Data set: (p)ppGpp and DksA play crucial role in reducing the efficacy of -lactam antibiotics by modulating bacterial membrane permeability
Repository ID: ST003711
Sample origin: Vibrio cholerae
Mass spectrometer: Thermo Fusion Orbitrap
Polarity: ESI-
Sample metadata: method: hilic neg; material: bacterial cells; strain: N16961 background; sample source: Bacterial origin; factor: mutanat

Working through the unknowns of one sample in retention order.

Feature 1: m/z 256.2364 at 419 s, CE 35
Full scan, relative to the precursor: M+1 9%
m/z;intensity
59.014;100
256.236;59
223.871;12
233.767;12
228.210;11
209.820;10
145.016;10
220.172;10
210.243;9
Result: Likely formula C16H32O2 ([M-H]-, ion C16H31O2-). The selected precursor is its M+1 isotope peak. Estimated probability 0.74.

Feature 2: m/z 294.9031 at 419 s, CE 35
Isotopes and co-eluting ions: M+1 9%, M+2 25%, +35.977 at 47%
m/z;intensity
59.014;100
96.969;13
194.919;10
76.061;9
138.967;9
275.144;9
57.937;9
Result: Reads as salt cluster ion (C4H6O8ClK2-). A better scan would help confirm this. Estimated probability 0.95.

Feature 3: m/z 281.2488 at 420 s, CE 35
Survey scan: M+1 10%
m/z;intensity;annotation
281.248;100;C18H33O2- precursor
59.013;42;C2H3O2-
69.027;19;
112.929;17;
Result: Tentative composition C18H33O2-. Estimated probability 0.64.

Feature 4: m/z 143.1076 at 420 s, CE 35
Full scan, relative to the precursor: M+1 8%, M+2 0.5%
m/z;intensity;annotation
59.014;100;C2H3O2- loss of C6H12
143.107;30;C8H15O2- precursor
80.916;4;
99.006;3;
Result: Likely formula C8H16O2 ([M-H]-, ion C8H15O2-). Estimated probability 0.84.
Structure candidates for C8H16O2 [M-H]-, most likely first: octanoate, CCCCCCCC(=O)O (9%); Hexyl acetate, CCCCCCOC(C)=O (6%); 3,3-dimethylhexanoic acid, CCCC(C)(C)CC(=O)O (3%); oct-4-ene-1,2-diol, CCCC=CCC(O)CO (3%); 3,5-dimethylhexanoic acid, CC(C)CC(C)CC(=O)O (3%); something else (76%)

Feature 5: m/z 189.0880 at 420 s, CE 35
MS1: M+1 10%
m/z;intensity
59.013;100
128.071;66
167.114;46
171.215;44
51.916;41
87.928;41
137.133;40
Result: Tentative composition C7H13N2O4-. Some main peaks are unassigned, so the spectrum may be mixed.

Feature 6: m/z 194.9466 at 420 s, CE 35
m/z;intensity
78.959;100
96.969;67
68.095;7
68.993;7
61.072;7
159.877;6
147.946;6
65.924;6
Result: Reads as salt cluster ion (C2H5O6PK-). Estimated probability 0.93.

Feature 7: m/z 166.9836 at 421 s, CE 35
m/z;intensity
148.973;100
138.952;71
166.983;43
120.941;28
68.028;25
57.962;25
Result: Reads as inorganic or metal-containing ion. Estimated probability 0.65.

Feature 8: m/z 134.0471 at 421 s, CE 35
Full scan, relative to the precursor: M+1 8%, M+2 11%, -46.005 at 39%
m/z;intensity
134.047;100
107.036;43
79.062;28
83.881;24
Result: Tentative composition C5H4N5-.
